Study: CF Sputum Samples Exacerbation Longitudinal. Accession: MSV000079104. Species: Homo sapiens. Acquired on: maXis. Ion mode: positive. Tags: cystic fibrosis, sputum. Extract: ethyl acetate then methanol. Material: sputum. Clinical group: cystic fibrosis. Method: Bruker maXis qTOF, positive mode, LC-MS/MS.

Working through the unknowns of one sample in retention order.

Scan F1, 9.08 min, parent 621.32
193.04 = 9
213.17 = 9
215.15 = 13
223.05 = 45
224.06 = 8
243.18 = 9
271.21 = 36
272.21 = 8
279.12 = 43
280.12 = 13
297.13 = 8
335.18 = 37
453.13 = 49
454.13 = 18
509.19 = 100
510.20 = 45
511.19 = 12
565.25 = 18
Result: Tentative composition C33H51O7P2+. This scan alone may not settle the call. (p = 0.68).
Candidates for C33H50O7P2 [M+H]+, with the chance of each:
  CC(C)(C)c1ccc(OP2OCC3(CO2)COP(=O)(Oc2ccc(C(C)(C)C)cc2C(C)(C)C)OC3)c(C(C)(C)C)c1, p=18%
  other, p=82%

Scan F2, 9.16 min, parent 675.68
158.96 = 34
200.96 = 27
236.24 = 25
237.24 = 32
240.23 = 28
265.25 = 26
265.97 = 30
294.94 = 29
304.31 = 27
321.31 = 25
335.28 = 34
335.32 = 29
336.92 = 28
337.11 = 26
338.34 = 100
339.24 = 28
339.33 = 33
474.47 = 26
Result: Tentative composition C44H87N2O2+. This scan alone may not settle the call.

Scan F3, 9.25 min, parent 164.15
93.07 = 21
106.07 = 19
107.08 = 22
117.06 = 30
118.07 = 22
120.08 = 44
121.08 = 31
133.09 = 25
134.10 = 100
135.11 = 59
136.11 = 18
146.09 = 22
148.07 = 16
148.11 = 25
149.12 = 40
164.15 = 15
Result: Likely formula C11H17N ([M+H]+, ion C11H18N+).

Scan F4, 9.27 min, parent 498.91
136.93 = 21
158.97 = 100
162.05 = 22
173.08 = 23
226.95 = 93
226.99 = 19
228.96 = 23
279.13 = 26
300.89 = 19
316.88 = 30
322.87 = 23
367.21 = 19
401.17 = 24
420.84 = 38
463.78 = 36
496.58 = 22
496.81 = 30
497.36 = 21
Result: Likely inorganic or metal-containing ion. (p = 0.65)

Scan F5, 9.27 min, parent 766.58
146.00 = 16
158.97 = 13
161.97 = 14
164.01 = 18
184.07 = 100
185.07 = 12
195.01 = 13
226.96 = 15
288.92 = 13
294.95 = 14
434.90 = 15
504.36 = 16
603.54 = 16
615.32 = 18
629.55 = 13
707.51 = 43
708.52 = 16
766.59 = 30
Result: Tentative composition C44H81NO7P+. This scan alone may not settle the call.

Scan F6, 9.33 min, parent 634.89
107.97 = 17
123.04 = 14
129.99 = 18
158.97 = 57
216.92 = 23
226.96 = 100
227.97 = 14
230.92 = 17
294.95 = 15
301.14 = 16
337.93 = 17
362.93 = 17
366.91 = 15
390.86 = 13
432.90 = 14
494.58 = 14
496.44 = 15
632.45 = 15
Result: Likely inorganic or metal-containing ion. (p = 0.65)

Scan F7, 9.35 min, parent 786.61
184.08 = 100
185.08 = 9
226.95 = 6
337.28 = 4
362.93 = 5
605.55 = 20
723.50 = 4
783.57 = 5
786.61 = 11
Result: Tentative composition C44H85NO8P+. Class: Glycerophospholipids. (p = 0.74)

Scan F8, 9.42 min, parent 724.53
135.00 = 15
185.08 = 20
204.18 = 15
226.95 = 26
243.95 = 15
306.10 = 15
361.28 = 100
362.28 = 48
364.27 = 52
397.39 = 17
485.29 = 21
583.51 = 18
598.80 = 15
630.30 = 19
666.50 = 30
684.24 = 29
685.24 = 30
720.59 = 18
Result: Tentative composition C41H75NO7P+.
